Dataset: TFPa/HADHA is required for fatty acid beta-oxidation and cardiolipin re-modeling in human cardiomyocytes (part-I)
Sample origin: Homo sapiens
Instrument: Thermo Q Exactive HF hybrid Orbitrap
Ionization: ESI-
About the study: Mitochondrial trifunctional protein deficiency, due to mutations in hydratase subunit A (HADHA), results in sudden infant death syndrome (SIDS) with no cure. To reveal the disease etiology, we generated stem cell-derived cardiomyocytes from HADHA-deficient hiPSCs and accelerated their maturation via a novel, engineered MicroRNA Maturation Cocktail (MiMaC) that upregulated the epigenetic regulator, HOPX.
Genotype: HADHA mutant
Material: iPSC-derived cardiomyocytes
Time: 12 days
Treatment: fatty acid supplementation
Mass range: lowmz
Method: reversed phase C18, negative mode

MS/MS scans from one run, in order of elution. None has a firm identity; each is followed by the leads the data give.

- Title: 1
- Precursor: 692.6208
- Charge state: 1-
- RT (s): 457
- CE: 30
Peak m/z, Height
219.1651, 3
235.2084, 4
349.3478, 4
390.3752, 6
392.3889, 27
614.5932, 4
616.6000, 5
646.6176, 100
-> Ion formula C43H82NO5-; adduct and structure open. This scan alone may not settle the call.

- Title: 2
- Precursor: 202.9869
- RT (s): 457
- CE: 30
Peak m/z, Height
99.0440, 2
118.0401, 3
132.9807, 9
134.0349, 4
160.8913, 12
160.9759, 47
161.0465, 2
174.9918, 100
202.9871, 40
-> Candidate ion formulas, none certain: C5H4N2O5P- (score 0.57, explains 66%). Assuming C5H4N2O5P-: main product ions: 174.9918 C4H4N2O4P-, 160.9759 C3H2N2O4P-, 132.9807 C2H2N2O3P-. Losses from the precursor: CO to 174.9918, C2H2O to 160.9759.

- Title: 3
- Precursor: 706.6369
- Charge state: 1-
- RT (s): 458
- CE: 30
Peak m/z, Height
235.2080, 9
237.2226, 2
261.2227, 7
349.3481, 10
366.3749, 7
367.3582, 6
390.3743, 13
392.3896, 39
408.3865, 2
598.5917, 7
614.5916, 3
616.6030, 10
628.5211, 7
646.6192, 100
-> Ion formula C44H84NO5-; adduct and structure open.

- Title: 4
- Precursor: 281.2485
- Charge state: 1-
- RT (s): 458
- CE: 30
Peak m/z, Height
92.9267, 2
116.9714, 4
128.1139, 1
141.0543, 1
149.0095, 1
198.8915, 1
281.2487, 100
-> Ion formula C18H33O2-; adduct and structure open. Possibly formed in the source.

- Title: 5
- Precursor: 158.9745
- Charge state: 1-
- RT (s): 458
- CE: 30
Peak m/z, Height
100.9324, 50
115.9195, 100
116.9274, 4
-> Reads as inorganic or metal-containing ion.

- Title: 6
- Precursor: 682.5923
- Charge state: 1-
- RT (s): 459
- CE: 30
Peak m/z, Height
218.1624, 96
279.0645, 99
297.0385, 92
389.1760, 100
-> Tentative composition C42H81ClNO3-. Another ion of the same compound would help confirm this. Much of the strong signal is not assigned to this ion.

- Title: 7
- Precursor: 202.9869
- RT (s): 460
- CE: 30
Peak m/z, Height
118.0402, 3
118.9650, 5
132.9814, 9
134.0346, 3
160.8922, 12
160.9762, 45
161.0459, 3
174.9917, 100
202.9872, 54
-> Candidate ion formulas, none certain: C6H4ClN2O4- (score 0.38, explains 71%). Losses from the precursor: CO to 174.9917, C2H2O to 160.9762.

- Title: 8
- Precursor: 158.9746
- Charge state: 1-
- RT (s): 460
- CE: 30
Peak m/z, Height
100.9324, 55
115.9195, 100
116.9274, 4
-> Reads as inorganic or metal-containing ion.

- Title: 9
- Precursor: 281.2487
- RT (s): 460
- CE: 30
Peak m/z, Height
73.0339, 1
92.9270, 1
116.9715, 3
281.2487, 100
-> Reads as inorganic or metal-containing ion. This scan alone may not settle the call.

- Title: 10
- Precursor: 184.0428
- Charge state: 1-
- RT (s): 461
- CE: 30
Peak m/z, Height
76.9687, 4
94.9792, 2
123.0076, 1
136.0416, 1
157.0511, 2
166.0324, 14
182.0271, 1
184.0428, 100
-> Losses from the precursor: H2O to 166.0324.

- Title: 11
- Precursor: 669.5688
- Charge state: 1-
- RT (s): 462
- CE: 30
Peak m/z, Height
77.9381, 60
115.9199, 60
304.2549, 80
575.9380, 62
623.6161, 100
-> Tentative composition C40H77O7-. Much of the strong signal is not assigned to this ion.

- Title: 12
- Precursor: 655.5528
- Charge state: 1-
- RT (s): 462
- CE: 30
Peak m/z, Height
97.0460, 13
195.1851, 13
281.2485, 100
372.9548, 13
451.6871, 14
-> Candidate ion formulas, none certain: C39H75O7- (score 0.41, explains 41%).

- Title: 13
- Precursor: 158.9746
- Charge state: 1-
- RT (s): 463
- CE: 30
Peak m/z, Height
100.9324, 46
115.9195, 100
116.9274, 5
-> Reads as inorganic or metal-containing ion.

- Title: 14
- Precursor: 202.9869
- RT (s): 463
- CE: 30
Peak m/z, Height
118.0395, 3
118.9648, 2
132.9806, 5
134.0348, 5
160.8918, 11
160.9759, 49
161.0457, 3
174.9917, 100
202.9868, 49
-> Candidate ion formulas, none certain: C6H4ClN2O4- (score 0.20, explains 65%). Losses from the precursor: CO to 174.9917, C2H2O to 160.9759.

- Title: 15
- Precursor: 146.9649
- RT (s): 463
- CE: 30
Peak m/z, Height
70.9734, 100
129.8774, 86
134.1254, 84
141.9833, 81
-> Reads as inorganic or metal-containing ion.

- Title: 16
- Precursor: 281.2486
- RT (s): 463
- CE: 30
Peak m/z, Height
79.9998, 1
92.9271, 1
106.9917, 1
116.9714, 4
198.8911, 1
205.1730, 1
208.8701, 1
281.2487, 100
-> Reads as inorganic or metal-containing ion. This scan alone may not settle the call.

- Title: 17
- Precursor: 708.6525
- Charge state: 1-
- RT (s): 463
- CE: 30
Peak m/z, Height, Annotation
72.0694, 3, 
239.2378, 5, C16H31O-
347.3330, 6, 
365.3430, 5, C24H45O2-
390.3748, 29, C26H48NO-
406.3699, 4, 
600.6080, 9, C41H78NO-
616.6028, 9, C41H78NO2-
648.6306, 100, C42H82NO3-
-> A weak lead: Cer 42:1;O2, C42H83NO3, [M+CH3COO]-.

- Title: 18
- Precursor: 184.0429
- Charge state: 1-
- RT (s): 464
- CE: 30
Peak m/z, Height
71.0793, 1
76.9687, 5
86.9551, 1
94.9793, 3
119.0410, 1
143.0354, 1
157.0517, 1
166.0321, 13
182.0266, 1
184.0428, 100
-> Losses from the precursor: H2O to 166.0321.

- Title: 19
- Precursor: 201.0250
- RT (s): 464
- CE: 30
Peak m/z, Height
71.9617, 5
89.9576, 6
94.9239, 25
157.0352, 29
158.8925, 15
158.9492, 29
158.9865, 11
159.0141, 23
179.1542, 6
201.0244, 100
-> Reads as inorganic or metal-containing ion.

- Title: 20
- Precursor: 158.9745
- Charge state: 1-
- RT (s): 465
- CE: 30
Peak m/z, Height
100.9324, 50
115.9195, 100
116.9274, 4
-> Reads as inorganic or metal-containing ion.

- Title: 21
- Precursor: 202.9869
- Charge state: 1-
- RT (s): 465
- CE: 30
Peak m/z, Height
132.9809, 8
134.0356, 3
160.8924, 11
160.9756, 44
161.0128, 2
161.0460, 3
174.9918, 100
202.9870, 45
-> Candidate ion formulas, none certain: C6H4ClN2O4- (score 0.36, explains 70%). Losses from the precursor: CO to 174.9918, C2H2O to 160.9756.

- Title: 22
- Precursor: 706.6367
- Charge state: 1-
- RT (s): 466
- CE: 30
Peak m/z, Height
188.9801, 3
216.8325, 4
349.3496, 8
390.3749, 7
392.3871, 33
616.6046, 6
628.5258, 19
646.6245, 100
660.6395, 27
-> Ion formula C44H84NO5-; adduct and structure open.

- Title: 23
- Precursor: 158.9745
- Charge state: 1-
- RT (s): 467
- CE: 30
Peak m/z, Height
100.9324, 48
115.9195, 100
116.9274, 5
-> Reads as inorganic or metal-containing ion.

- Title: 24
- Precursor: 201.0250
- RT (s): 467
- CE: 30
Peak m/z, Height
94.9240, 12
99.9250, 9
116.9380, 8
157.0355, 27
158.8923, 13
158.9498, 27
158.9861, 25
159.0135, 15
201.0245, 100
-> Reads as inorganic or metal-containing ion.

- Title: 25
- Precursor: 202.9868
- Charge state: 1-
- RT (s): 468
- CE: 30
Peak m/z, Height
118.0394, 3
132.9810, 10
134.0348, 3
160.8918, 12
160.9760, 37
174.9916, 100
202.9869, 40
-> Candidate ion formulas, none certain: C6H4ClN2O4- (score 0.36, explains 70%). Losses from the precursor: CO to 174.9916, C2H2O to 160.9760.
